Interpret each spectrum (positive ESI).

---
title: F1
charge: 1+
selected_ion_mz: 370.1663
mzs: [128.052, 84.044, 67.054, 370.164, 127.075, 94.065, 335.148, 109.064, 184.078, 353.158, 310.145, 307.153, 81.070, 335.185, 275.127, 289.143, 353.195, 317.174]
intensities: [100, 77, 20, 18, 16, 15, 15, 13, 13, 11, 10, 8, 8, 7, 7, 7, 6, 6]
Assigned ions: 128.052 C6H10NS+, 127.075 C7H11O2+, 84.044 C4H6NO+, 67.054 C5H7+. Likely formula C18H27NO5S ([M+H]+, ion C18H28NO5S+). (p = 0.80). Retention 360 s.

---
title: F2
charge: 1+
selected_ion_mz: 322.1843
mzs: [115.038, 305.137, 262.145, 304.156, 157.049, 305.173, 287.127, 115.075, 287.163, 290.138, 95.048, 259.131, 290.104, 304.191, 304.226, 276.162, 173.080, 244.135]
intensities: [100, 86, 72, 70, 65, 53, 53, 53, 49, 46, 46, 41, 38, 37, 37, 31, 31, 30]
Best ion formula, uncertain: C14H28NO7+. This ion alone may not settle the call. Retention 385 s.

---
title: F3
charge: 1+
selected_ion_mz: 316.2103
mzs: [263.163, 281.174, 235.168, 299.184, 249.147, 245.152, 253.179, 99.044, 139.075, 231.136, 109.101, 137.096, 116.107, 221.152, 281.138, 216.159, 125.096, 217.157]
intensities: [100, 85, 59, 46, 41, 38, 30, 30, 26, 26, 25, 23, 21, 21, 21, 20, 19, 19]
The ion is C16H30NO5+. This scan alone may not settle the call. (p = 0.96). Retention 396 s.

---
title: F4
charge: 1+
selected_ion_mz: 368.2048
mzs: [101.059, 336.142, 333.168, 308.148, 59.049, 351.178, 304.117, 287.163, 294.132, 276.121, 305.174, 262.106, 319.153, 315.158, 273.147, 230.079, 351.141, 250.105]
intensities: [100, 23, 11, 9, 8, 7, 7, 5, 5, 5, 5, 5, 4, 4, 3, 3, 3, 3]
Likely formula C19H26O6 ([M+NH4]+, ion C19H30NO6+). (p = 0.87). Retention 411 s.

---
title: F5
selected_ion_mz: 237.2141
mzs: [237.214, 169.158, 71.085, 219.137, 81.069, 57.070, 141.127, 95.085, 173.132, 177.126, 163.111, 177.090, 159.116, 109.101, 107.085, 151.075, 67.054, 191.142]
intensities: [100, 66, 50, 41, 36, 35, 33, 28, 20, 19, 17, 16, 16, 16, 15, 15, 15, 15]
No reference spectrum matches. No formula scored well. Retention 438 s.

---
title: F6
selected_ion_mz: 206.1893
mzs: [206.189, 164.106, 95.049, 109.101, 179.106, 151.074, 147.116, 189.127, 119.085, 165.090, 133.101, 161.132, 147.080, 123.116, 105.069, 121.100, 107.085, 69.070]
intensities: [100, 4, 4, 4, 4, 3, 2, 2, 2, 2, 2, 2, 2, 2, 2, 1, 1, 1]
Best ion formula, uncertain: C14H24N+. Retention 469 s.

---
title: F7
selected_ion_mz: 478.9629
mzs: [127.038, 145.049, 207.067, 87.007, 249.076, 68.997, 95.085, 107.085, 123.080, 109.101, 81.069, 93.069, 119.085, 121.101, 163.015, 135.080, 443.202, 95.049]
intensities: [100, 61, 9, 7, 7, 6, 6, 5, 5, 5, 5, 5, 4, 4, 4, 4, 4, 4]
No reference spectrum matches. No formula scored well. Small ions: 145.049 C6H9O4+, 127.038 C6H7O3+, 107.085 C8H11+, 95.085 C7H11+, 87.007 C3H3O3+. Retention 485 s.

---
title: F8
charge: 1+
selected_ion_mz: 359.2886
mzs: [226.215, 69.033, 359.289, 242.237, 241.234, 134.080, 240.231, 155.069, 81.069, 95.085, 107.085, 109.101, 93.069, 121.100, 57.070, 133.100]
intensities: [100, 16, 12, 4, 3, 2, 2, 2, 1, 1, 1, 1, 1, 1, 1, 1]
Likely formula C19H38N2O4 ([M+H]+, ion C19H39N2O4+). (p = 0.83). Retention 528 s.
Structure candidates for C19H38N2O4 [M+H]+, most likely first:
  CCCCCCCCCCCC(=O)NCCN(CCO)CCC(=O)O: 19%
  CCCCCCCCCCCC(=O)NCCN(CCO)C(C)C(=O)O: 6%
  none of these: 75%

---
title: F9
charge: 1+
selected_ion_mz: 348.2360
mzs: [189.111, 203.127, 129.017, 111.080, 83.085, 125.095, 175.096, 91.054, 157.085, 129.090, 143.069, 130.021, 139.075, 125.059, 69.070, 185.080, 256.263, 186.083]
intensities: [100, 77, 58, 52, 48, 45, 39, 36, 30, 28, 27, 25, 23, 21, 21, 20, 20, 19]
Fragment formulas: 203.127 C10H19O4+, 189.111 C9H17O4+. Likely formula C17H30O6 ([M+NH4]+, ion C17H34NO6+). (p = 0.80). Retention 537 s.
Structure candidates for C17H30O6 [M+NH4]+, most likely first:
  O=C(O)CCCCCCCOC(=O)CCCCCCCC(=O)O (in silico): 11%
  none of these: 89%

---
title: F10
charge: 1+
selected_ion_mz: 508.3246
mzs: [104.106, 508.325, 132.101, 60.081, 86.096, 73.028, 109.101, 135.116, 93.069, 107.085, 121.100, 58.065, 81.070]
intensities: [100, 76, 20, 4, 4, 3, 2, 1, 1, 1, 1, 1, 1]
[M+H]+ of C28H45NO7; a weak lead is CCC=CCC=CCC=CCC=CCC=CCC(=O)OCC(O)COC(OCC[N+](C)(C)C)C(=O)[O-] or something close to it. (p = 0.52). Retention 556 s.
Structure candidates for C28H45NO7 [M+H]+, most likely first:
  CCC=CCC=CCC=CCC=CCC=CCC(=O)OCC(O)COC(OCC[N+](C)(C)C)C(=O)[O-]: 47%
  none of these: 53%

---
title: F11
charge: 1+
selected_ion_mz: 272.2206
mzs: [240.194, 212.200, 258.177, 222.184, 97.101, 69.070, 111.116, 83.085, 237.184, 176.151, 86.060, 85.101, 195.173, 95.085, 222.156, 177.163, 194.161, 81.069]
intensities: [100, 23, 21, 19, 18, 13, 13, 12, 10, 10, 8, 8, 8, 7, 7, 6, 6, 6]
Likely formula C15H29NO3 ([M+H]+, ion C15H30NO3+). (p = 0.87). Retention 559 s.

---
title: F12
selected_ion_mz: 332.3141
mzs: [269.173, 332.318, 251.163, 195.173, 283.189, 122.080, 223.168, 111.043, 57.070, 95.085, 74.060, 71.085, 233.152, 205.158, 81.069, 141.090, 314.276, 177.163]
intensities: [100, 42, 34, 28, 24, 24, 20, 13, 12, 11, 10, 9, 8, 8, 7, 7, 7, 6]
Best ion formula, uncertain: C19H42NO3+. This spectrum alone may not be enough to confirm it. Some main peaks are unassigned, so the spectrum may be mixed. Retention 585 s.

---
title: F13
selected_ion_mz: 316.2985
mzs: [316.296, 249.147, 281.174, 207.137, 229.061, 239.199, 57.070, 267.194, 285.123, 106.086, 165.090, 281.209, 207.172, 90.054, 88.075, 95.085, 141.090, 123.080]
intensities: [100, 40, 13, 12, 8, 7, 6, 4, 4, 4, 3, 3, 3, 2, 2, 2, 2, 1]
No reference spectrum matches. No formula scored well. Small ions: 106.086 C4H12NO2+, 57.070 C4H9+. Retention 615 s.

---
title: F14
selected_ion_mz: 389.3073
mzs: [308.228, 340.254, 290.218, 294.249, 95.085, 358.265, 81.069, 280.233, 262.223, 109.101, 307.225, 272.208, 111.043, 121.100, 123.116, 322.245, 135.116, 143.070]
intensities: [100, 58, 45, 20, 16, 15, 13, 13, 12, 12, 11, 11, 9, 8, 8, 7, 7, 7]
Best ion formula, uncertain: C21H42NO5+. What was isolated is the M+1 isotope of that ion. Retention 631 s.

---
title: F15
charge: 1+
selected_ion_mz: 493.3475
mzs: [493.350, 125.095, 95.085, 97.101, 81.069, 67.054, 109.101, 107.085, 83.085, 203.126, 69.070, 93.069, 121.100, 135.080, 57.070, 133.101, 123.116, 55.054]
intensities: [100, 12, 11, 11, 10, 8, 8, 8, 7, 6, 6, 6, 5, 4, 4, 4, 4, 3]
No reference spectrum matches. Tentative formulas, best first: C27H50NaO6+ 0.13. Small ions: 125.095 C8H13O+, 97.101 C7H13+, 95.085 C7H11+, 81.069 C6H9+, 67.054 C5H7+. Retention 670 s.

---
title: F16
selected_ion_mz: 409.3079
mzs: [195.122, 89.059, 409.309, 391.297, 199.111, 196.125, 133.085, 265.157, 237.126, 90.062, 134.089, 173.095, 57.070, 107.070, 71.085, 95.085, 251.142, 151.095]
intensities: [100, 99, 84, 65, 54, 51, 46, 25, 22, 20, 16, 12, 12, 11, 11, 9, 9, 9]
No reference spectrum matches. No formula scored well. Neutral losses: H2O to 391.297. Small ions: 133.085 C6H13O3+, 107.070 C4H11O3+, 89.059 C4H9O2+, 71.085 C5H11+, 57.070 C4H9+. Retention 672 s.

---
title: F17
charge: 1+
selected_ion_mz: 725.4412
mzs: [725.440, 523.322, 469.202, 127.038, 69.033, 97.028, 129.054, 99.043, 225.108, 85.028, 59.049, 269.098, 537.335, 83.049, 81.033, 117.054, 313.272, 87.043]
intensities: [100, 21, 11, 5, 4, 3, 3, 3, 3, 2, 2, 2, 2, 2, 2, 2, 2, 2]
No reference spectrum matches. Tentative formulas, best first: C43H65O7S+ 0.17. Small ions: 129.054 C6H9O3+, 127.038 C6H7O3+, 99.043 C5H7O2+, 97.028 C5H5O2+, 69.033 C4H5O+. Retention 704 s.

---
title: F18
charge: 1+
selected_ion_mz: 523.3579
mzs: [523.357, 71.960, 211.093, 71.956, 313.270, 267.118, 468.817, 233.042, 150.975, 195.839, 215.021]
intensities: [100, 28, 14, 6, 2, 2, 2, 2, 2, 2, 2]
The ion is C28H52NaO7+. This ion alone may not settle the call. Retention 712 s.

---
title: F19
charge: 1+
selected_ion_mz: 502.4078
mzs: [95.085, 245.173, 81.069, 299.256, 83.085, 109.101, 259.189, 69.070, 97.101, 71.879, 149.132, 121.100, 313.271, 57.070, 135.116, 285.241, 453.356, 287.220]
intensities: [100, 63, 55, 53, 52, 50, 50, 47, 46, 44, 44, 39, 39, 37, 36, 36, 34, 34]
Likely formula C28H52O6 ([M+NH4]+, ion C28H56NO6+). (p = 0.86). Retention 720 s.

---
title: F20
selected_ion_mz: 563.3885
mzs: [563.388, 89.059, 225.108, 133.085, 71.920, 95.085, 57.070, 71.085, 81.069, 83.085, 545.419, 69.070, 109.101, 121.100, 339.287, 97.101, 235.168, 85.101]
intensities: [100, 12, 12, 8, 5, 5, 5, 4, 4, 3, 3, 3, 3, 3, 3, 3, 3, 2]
Best ion formula, uncertain: C31H56NaO7+. This ion alone may not settle the call. (p = 0.67). Retention 720 s.

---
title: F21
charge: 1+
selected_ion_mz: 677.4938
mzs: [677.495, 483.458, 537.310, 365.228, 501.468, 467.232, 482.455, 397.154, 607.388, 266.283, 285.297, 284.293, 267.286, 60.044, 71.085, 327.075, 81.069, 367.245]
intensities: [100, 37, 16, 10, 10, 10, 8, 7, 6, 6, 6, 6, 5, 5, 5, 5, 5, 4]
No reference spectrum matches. No formula scored well. Small ions: 81.069 C6H9+, 71.085 C5H11+, 60.044 C2H6NO+. Retention 721 s.

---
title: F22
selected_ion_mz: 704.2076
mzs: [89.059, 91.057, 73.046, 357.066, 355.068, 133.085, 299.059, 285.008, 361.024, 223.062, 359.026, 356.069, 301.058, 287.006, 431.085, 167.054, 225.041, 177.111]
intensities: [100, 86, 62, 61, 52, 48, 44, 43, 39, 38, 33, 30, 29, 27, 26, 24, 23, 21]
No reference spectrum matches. No formula scored well. Small ions: 133.085 C6H13O3+, 89.059 C4H9O2+. Retention 730 s.

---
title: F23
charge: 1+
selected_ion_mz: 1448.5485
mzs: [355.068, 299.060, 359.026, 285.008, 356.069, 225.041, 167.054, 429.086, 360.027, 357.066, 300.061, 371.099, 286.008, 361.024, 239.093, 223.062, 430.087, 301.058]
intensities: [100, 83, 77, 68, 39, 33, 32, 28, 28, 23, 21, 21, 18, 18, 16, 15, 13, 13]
Reads as siloxane background ion. (p = 0.95). Retention 808 s.

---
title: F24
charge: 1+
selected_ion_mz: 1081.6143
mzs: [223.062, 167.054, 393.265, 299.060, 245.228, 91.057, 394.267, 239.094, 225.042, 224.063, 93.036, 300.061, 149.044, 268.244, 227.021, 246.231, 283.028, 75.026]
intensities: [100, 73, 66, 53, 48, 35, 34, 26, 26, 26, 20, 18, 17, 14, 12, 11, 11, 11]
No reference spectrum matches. No formula scored well. Small ions: 149.044 C5H9O5+. Retention 852 s.

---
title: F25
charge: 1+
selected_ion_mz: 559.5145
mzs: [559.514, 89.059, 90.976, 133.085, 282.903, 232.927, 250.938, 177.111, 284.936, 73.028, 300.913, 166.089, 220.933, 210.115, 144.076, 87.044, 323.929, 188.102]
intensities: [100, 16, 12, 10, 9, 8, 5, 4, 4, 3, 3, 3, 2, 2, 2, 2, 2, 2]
The ion is C34H68N2NaO2+. This ion alone may not settle the call. Retention 870 s.

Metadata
Source given for the study: environmental samples
Study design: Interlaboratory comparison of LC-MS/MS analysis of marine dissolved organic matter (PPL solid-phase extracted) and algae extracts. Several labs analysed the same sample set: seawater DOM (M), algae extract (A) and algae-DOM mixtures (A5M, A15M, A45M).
Sample metadata: material: algae extract 45% in marine DOM; extract: PPL solid-phase extraction; method: laboratory 30
Data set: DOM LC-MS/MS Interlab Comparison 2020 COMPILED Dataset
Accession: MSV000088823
